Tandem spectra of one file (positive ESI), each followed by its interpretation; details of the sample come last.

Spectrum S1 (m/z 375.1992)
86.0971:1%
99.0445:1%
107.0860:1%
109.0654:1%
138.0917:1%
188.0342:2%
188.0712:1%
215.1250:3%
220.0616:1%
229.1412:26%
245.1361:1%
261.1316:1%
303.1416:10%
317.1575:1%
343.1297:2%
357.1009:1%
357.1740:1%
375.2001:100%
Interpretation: Ion C16H32NaO8+, likely [M+Na]+ of C16H32O8; structure open. Retention 289 s.
Annotated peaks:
- 375.2001 C16H32NaO8+ (precursor)
- 317.1575 C13H26NaO7+
- 303.1416 C12H24NaO7+
- 229.1412 C10H22NaO4+
- 215.1250 C9H20NaO4+

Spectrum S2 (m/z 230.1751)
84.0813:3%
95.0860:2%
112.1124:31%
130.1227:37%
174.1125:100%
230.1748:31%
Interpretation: Likely Icaridin, CCC(C)OC(=O)N1CCCCC1CCO (C12H23NO3, [M+H]+). Likely class: Piperidines. Retention 289 s.
Annotated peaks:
- 230.1748 C12H24NO3+ (precursor)
- 174.1125 C8H16NO3+
- 130.1227 C7H16NO+
- 112.1124 C7H14N+
Possible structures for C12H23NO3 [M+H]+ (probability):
- Icaridin, CCC(C)OC(=O)N1CCCCC1CCO 0.81
- something else 0.19

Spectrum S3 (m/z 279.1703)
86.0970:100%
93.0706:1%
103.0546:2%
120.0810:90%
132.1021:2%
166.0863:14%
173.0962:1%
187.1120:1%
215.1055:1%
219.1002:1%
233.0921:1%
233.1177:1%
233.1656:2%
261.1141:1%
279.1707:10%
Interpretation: [M+H]+ of C15H22N2O3; a weak lead is H-Leu-Phe-OH, CC(C)CC(N)C(=O)NC(Cc1ccccc1)C(=O)O or something close to it. Likely class: Carboxylic acids and derivatives. Retention 266 s.
Annotated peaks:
- 279.1707 C15H23N2O3+ (precursor)
- 166.0863 C9H12NO2+
- 120.0810 C8H10N+
- 86.0970 C5H12N+
Possible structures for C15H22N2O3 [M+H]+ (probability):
- H-Leu-Phe-OH, CC(C)CC(N)C(=O)NC(Cc1ccccc1)C(=O)O 0.53
- H-Ile-Phe, CCC(C)C(N)C(=O)NC(Cc1ccccc1)C(=O)O 0.06
- something else 0.41

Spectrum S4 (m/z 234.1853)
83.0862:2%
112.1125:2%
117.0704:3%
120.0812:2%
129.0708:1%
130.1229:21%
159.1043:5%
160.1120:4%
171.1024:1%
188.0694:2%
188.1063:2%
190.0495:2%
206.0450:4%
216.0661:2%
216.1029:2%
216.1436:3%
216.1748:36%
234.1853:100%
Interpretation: Ion C15H24NO+, likely [M+H]+ of C15H23NO; structure open. Retention 246 s.
Annotated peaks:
- 234.1853 C15H24NO+ (precursor)
- 216.1748 C15H22N+
- 160.1120 C11H14N+
- 159.1043 C11H13N+•
- 130.1229 C7H16NO+
- 120.0812 C8H10N+
- 117.0704 C9H9+
- 112.1125 C7H14N+
- 83.0862 C6H11+

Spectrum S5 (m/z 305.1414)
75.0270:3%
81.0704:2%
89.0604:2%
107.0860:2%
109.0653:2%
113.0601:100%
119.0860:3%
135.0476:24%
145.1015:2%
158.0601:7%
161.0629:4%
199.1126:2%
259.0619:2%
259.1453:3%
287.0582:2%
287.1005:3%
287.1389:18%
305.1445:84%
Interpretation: Candidate ion formulas, none certain: C14H25O5S+, score 0.36. Low-mass fragments fit 158.0601 C10H8NO+, 113.0601 C6H9O2+. Retention 257 s.

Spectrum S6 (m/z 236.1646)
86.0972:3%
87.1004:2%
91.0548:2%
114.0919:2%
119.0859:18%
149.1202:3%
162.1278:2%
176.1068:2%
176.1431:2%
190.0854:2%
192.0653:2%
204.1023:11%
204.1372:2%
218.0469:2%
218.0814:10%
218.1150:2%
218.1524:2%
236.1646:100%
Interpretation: The ion is C14H22NO2+. A better scan would help confirm this. Retention 247 s.

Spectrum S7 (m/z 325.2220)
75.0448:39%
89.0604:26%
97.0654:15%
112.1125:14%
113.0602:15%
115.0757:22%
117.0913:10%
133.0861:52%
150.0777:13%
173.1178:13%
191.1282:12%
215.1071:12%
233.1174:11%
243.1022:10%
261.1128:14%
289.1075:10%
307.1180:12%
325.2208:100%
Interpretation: Low-mass fragments fit 133.0861 C6H13O3+, 117.0913 C6H13O2+, 115.0757 C6H11O2+, 113.0602 C6H9O2+, 112.1125 C7H14N+, 97.0654 C6H9O+, 89.0604 C4H9O2+. Retention 275 s.

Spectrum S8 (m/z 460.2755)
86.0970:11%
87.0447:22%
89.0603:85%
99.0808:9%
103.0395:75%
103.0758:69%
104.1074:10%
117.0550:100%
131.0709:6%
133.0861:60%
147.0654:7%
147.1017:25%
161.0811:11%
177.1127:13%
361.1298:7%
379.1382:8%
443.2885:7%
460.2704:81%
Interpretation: Candidate ion formulas, none certain: C19H42NO11+, score 0.40. Low-mass fragments fit 161.0811 C7H13O4+, 147.1017 C7H15O3+, 147.0654 C6H11O4+, 133.0861 C6H13O3+, 131.0709 C6H11O3+, 117.0550 C5H9O3+, 104.1074 C5H14NO+, 103.0758 C5H11O2+, 103.0395 C4H7O3+, 99.0808 C6H11O+, 89.0603 C4H9O2+, 87.0447 C4H7O2+, 86.0970 C5H12N+. Retention 279 s.

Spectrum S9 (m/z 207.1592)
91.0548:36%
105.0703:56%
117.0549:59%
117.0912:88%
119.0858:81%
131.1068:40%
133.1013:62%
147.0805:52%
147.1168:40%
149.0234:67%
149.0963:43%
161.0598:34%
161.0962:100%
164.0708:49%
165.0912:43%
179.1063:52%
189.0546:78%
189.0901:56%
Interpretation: The ion is C10H23O4+. A better scan would help confirm this. Retention 273 s.

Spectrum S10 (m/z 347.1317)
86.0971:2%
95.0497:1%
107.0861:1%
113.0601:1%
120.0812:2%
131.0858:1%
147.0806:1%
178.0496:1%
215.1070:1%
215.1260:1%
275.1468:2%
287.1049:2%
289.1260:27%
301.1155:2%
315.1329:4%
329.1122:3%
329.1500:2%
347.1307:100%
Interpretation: Ion C13H24NaO9+, likely [M+Na]+ of C13H24O9; structure open. This ion alone may not settle the call. Retention 241 s.
Annotated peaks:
- 347.1307 C13H24NaO9+ (precursor)
- 289.1260 C11H22NaO7+
- 275.1468 C11H24NaO6+
- 215.1260 C9H20NaO4+
- 147.0806 C10H11O+
- 131.0858 C10H11+
- 113.0601 C6H9O2+
- 107.0861 C8H11+
- 95.0497 C6H7O+

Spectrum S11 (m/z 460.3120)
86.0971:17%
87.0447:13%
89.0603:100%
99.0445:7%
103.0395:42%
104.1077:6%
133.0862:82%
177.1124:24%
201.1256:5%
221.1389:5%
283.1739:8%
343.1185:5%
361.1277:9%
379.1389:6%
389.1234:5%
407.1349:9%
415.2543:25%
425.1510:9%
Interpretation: Ion C20H46NO10+, likely [M+NH4]+ of C20H42O10; structure open. Likely class: Organooxygen compounds. Retention 236 s.
Annotated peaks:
- 415.2543 C18H39O10+
- 221.1389 C10H21O5+
- 177.1124 C8H17O4+
- 133.0862 C6H13O3+
- 103.0395 C4H7O3+
- 99.0445 C5H7O2+
- 89.0603 C4H9O2+
- 87.0447 C4H7O2+

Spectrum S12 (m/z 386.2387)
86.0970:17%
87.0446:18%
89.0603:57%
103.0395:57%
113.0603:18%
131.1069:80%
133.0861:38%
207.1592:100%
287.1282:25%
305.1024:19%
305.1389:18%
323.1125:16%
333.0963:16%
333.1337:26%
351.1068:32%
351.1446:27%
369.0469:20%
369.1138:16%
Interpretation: Ion C16H36NO9+, likely [M+NH4]+ of C16H32O9; structure open. Retention 245 s.
Annotated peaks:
- 207.1592 C10H23O4+
- 133.0861 C6H13O3+
- 131.1069 C7H15O2+
- 113.0603 C6H9O2+
- 103.0395 C4H7O3+
- 89.0603 C4H9O2+
- 87.0446 C4H7O2+

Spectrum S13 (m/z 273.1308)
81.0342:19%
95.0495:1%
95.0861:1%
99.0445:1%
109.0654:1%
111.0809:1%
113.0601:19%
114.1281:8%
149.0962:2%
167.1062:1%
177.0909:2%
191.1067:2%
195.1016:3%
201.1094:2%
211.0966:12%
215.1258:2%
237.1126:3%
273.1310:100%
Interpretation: Best ion formula, uncertain: C11H22NaO6+. Retention 253 s.
Annotated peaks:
- 273.1310 C11H22NaO6+ (precursor)
- 215.1258 C9H20NaO4+
- 201.1094 C8H18NaO4+
- 195.1016 C11H15O3+
- 177.0909 C11H13O2+
- 167.1062 C10H15O2+
- 149.0962 C10H13O+
- 113.0601 C6H9O2+
- 111.0809 C7H11O+
- 109.0654 C7H9O+
- 99.0445 C5H7O2+
- 95.0861 C7H11+
- 95.0495 C6H7O+
- 81.0342 C5H5O+

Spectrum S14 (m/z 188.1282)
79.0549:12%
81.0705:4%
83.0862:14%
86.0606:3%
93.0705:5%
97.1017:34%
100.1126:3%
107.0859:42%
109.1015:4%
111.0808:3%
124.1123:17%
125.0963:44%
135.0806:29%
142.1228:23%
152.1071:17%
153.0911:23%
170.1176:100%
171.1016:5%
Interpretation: [M+H]+ of C9H17NO3; best candidate, uncertain: 9-amino-9-oxononanoic acid, NC(=O)CCCCCCCC(=O)O. Retention 251 s.
Annotated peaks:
- 171.1016 C9H15O3+
- 170.1176 C9H16NO2+
- 153.0911 C9H13O2+
- 152.1071 C9H14NO+
- 142.1228 C8H16NO+
- 135.0806 C9H11O+
- 125.0963 C8H13O+
- 124.1123 C8H14N+
- 107.0859 C8H11+
- 97.1017 C7H13+
- 93.0705 C7H9+
- 83.0862 C6H11+
- 81.0705 C6H9+
- 79.0549 C6H7+
Possible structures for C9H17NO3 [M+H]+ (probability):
- 9-amino-9-oxononanoic acid, NC(=O)CCCCCCCC(=O)O 0.53
- 8-amino-7-oxononanoic acid, CC(N)C(=O)CCCCCC(=O)O 0.07
- 8-amino-2-methyl-8-oxooctanoic acid, CC(CCCCCC(N)=O)C(=O)O 0.05
- something else 0.35

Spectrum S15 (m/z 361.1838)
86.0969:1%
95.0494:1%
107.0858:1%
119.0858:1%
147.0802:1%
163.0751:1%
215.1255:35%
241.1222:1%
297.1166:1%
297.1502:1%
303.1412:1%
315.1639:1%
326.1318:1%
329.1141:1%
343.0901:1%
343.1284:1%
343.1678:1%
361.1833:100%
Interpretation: Best ion formula, uncertain: C15H30NaO8+. Retention 242 s.
Annotated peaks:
- 361.1833 C15H30NaO8+ (precursor)
- 215.1255 C9H20NaO4+

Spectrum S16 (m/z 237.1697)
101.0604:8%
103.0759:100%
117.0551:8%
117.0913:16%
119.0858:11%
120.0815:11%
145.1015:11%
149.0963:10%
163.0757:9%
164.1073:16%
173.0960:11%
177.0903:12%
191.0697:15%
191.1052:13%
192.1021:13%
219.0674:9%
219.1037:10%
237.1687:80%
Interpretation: Candidate ion formulas, none certain: C11H25O5+, score 0.41. Low-mass fragments fit 164.1073 C10H14NO+, 120.0815 C8H10N+, 117.0913 C6H13O2+, 103.0759 C5H11O2+. Retention 247 s.

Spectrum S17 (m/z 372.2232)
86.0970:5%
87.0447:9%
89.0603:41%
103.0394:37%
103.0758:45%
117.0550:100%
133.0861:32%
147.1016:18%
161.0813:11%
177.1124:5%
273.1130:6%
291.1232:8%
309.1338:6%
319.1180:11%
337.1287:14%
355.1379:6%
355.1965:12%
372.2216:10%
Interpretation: [M+NH4]+ of C15H30O9; a weak lead is COC(=O)COCCOCCOCCOCCOCCOCCO or something close to it. Retention 252 s.
Annotated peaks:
- 372.2216 C15H34NO9+ (precursor)
- 355.1965 C15H31O9+
- 177.1124 C8H17O4+
- 161.0813 C7H13O4+
- 147.1016 C7H15O3+
- 133.0861 C6H13O3+
- 117.0550 C5H9O3+
- 103.0758 C5H11O2+
- 103.0394 C4H7O3+
- 89.0603 C4H9O2+
- 87.0447 C4H7O2+
Possible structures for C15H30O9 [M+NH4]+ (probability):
- COC(=O)COCCOCCOCCOCCOCCOCCO 0.16
- O=C(O)CCOCCOCCOCCOCCOCCOCCO 0.04
- something else 0.80

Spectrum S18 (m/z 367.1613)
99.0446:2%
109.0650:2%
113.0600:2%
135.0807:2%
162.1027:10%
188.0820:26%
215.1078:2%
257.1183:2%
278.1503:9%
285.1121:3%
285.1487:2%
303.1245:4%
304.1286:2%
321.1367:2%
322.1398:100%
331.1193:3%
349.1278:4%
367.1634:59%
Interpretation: Best ion formula, uncertain: C16H23N4O6+. Retention 263 s.
Annotated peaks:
- 367.1634 C16H23N4O6+ (precursor)
- 322.1398 C15H20N3O5+
- 278.1503 C14H20N3O3+
- 188.0820 C10H10N3O+
- 162.1027 C9H12N3+

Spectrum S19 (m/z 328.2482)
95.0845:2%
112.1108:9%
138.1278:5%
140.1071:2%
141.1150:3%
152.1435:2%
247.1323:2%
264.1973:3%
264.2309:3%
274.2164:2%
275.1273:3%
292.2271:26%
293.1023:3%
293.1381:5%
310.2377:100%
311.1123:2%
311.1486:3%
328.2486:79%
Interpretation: Ion C18H34NO4+, likely [M+H]+ of C18H33NO4; structure open. Retention 284 s.
Annotated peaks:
- 328.2486 C18H34NO4+ (precursor)
- 310.2377 C18H32NO3+
- 292.2271 C18H30NO2+
- 138.1278 C9H16N+

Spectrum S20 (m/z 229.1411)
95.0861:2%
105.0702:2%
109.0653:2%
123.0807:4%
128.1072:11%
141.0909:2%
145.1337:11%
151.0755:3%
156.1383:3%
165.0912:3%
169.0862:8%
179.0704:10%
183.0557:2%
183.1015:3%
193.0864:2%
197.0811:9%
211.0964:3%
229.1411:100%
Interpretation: The ion is C10H22NaO4+. This ion alone may not settle the call. Retention 274 s.

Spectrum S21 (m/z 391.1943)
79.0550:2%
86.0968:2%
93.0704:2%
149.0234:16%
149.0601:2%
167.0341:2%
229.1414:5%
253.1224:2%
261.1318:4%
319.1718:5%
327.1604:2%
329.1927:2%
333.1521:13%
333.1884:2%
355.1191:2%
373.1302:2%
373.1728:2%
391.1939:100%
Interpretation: Mass differences fit C6H10O5 to 229.1414. Low-mass fragments fit 93.0704 C7H9+, 86.0968 C5H12N+. Retention 263 s.

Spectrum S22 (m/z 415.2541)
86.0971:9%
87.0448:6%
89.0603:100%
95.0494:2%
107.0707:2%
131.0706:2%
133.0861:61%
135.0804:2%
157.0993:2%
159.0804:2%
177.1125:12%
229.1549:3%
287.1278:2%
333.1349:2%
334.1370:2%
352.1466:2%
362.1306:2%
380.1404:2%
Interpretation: Likely Nonaethylene glycol, OCCOCCOCCOCCOCCOCCOCCOCCOCCO (C18H38O10, [M+H]+). Retention 239 s.
Annotated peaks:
- 177.1125 C8H17O4+
- 133.0861 C6H13O3+
- 89.0603 C4H9O2+
- 87.0448 C4H7O2+
Possible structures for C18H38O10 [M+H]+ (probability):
- Nonaethylene glycol, OCCOCCOCCOCCOCCOCCOCCOCCOCCO 0.90
- something else 0.10

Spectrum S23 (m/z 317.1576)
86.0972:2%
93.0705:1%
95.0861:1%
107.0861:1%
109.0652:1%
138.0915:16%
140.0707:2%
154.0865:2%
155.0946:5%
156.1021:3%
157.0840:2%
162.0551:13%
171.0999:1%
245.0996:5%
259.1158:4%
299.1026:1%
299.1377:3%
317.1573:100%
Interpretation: Low-mass fragments fit 156.1021 C8H14NO2+, 154.0865 C8H12NO2+, 140.0707 C7H10NO2+, 138.0915 C8H12NO+, 109.0652 C7H9O+, 107.0861 C8H11+, 95.0861 C7H11+, 93.0705 C7H9+. Retention 243 s.

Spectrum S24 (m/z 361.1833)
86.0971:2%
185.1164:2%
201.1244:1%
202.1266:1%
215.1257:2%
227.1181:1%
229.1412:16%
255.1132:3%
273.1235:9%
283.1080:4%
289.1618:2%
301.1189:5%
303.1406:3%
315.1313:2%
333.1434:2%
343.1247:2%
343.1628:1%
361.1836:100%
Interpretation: Best ion formula, uncertain: C15H30NaO8+. This ion alone may not settle the call. Retention 270 s.

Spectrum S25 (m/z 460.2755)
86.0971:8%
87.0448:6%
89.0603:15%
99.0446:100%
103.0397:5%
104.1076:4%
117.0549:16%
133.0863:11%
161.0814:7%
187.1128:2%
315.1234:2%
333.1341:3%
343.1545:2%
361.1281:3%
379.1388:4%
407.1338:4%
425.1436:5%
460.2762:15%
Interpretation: Ion C19H42NO11+, likely [M+NH4]+ of C19H38O11; structure open. Retention 258 s.
Annotated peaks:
- 460.2762 C19H42NO11+ (precursor)
- 161.0814 C7H13O4+
- 133.0863 C6H13O3+
- 117.0549 C5H9O3+
- 103.0397 C4H7O3+
- 99.0446 C5H7O2+
- 89.0603 C4H9O2+
- 87.0448 C4H7O2+
Possible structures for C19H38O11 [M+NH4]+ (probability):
- O=C(O)CCOCCOCCOCCOCCOCCOCCOCCOCCO 0.30
- O=C(CCOCCOCCOCCOCCOCCOCCOCCO)OCCO (in silico) 0.08
- something else 0.62

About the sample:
Source given for the study: environmental samples
Mass spectrometer: Q Exactive
Preparation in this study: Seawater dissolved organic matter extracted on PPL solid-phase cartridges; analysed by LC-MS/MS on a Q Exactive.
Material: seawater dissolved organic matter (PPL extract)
Extract: PPL solid phase extraction
Setting: coastal survey (SMART)
Study: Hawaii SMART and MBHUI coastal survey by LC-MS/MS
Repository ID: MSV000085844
